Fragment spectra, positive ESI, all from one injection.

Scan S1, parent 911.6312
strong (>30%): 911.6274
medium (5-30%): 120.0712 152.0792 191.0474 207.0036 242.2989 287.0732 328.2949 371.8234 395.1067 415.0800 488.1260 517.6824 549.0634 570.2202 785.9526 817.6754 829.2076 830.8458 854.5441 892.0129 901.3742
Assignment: Composition C45H92NaO16+; not identified further. Another ion of the same compound would help confirm this. Observed at 6.2 min.

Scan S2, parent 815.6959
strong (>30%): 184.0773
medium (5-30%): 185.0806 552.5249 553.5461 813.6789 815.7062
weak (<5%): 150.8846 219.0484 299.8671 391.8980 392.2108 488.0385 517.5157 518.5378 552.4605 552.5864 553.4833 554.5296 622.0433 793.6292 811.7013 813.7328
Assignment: C47H96N2O6P+; most likely C47H95N2O6P as [M+H]+. No structure assigned. Likely class: Sphingolipids. (p = 0.75). Observed at 6.9 min.
Peak formulas, by exact mass: 184.0773 = C12H10NO+ | 815.7062 = C47H96N2O6P+ precursor

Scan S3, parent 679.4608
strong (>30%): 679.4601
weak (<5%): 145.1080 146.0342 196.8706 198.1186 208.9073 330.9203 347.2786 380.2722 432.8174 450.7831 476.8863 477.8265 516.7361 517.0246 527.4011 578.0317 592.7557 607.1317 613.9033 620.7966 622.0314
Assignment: Tentative composition C33H68NaO12+. Another ion of the same compound would help confirm this. Observed at 5.1 min.

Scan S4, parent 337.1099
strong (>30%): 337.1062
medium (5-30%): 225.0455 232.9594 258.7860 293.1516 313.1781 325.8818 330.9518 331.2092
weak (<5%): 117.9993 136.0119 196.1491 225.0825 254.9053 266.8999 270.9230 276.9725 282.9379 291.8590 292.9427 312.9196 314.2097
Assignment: Tentative composition C20H17O5+. A better scan would help confirm this. Observed at 5.1 min.

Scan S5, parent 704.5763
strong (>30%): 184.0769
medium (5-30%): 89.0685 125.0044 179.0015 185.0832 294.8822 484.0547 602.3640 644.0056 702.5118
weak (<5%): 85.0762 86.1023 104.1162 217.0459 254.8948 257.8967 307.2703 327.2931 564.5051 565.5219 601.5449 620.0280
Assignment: Tentatively the lipid SM 33:2;O2 (C38H75N2O6P, [M+NH4]+). A better scan would help confirm this. (p = 0.63). Observed at 7.0 min.
Peak formulas, by exact mass: 85.0762 = C4H9N2+ | 184.0769 = C12H10NO+

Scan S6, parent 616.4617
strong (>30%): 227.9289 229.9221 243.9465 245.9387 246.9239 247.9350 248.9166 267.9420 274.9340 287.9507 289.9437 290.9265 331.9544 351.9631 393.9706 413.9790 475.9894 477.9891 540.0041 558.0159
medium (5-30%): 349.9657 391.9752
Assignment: Tentative composition C30H66NO11+. A better scan would help confirm this. Much of the strong signal is not assigned to this ion. Observed at 4.9 min.

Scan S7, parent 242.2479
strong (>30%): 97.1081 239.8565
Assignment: Tentative composition C15H32NO+. A better scan would help confirm this. Observed at 7.3 min.

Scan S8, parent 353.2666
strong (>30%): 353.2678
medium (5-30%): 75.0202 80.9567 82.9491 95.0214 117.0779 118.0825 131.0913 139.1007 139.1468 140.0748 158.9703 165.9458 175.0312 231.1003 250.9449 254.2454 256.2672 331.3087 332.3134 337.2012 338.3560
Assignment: Tentative composition C21H37O4+. A better scan would help confirm this. Observed at 7.1 min.

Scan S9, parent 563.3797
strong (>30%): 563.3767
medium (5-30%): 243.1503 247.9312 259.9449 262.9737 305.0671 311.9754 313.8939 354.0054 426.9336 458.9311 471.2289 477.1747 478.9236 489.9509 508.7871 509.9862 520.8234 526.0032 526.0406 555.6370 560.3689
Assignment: Tentative composition C27H56NaO10+. Another ion of the same compound would help confirm this. Observed at 4.5 min.

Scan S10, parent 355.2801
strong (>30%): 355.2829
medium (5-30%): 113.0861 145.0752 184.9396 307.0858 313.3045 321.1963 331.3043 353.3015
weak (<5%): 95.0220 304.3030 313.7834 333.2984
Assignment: Tentative composition C19H40NaO4+. Another ion of the same compound would help confirm this. Observed at 6.6 min.

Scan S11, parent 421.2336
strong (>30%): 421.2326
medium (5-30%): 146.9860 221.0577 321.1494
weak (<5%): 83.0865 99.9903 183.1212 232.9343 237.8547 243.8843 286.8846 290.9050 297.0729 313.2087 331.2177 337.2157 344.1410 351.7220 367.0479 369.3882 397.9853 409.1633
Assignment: Composition C18H39NaO7P+; not identified further. Observed at 5.9 min.

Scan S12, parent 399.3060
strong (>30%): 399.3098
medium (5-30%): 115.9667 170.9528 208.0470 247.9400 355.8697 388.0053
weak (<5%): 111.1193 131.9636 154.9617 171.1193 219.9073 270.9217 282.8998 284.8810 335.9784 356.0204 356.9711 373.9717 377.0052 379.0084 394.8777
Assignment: Tentative composition C21H44NaO5+. Another ion of the same compound would help confirm this. Observed at 6.6 min.

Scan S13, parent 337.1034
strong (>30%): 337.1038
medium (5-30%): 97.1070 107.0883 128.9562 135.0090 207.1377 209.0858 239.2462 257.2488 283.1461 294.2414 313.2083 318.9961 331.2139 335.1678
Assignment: Tentative composition C18H18NaO5+. Another ion of the same compound would help confirm this. Observed at 7.5 min.

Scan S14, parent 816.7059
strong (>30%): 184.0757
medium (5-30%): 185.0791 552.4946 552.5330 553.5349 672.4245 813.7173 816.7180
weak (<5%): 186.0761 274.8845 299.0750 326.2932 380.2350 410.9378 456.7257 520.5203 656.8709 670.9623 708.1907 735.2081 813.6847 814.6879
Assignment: Tentatively the lipid SM 42:1;O2 (C47H95N2O6P, [M+H]+). What was isolated is the M+1 isotope of that ion. (p = 0.69). Observed at 6.9 min.

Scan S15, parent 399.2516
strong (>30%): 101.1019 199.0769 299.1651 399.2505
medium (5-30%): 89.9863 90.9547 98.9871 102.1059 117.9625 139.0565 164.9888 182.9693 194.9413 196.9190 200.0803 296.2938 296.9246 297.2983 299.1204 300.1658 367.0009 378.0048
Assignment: Tentative composition C18H40O7P+. Much of the strong signal is not assigned to this ion. Observed at 6.0 min.

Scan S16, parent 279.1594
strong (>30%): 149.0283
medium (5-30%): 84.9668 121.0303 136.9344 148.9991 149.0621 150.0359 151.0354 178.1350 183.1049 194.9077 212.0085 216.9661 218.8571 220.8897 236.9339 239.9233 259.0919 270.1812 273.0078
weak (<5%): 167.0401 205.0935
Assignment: C16H23O4+; most likely C16H22O4 as [M+H]+. No structure assigned. Much of the strong signal is not assigned to this ion. Observed at 6.1 min.

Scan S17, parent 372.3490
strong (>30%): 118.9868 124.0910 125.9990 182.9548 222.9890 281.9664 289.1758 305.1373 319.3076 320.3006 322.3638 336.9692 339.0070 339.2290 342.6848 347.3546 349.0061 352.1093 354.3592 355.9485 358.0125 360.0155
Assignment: Tentative composition C22H46NO3+. A better scan would help confirm this. Much of the strong signal is not assigned to this ion. Observed at 6.1 min.

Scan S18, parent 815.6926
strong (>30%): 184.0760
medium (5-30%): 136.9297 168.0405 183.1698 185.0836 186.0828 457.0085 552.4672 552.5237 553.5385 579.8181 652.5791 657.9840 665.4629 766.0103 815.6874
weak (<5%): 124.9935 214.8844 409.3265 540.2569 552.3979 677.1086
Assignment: Tentatively the lipid SM 42:2;O2 (C47H93N2O6P, [M+H]+). What was isolated is the M+2 isotope of that ion. (p = 0.55). Observed at 6.4 min.

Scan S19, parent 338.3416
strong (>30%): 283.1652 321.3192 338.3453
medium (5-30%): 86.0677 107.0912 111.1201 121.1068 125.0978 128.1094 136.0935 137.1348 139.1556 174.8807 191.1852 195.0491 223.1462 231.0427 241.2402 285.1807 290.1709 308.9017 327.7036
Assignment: Composition C22H44NO+; not identified further. A better scan would help confirm this. Observed at 7.0 min.

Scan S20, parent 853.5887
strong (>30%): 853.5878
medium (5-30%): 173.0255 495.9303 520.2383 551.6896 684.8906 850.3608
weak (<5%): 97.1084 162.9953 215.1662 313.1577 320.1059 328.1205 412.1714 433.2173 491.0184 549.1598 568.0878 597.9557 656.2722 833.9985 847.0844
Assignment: Composition C42H86NaO15+; not identified further. Another ion of the same compound would help confirm this. Observed at 6.0 min.

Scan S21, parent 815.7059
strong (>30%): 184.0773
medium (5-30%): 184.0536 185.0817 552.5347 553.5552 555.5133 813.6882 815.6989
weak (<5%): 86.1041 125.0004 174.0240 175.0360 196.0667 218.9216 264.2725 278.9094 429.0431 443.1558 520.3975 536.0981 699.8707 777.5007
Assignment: Tentatively the lipid SM 42:1;O2 (C47H95N2O6P, [M+H]+). (p = 0.58). Observed at 6.8 min.
Peak formulas, by exact mass: 125.0004 = C2H6O4P+ | 184.0773 = C12H10NO+ | 552.5347 = C35H70NO3+ | 815.6989 = C47H96N2O6P+ precursor

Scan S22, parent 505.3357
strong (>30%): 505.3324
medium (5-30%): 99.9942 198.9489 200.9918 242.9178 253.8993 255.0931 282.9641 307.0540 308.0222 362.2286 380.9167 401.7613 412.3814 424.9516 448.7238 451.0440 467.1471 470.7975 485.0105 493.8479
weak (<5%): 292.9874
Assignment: Composition C24H50NaO9+; not identified further. Another ion of the same compound would help confirm this. Observed at 4.2 min.

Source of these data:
Acquired on: impact
Run type: blank
Method: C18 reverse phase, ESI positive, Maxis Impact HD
Data set: Malawi Legume Study
Keywords: Stool, metabolomics
MassIVE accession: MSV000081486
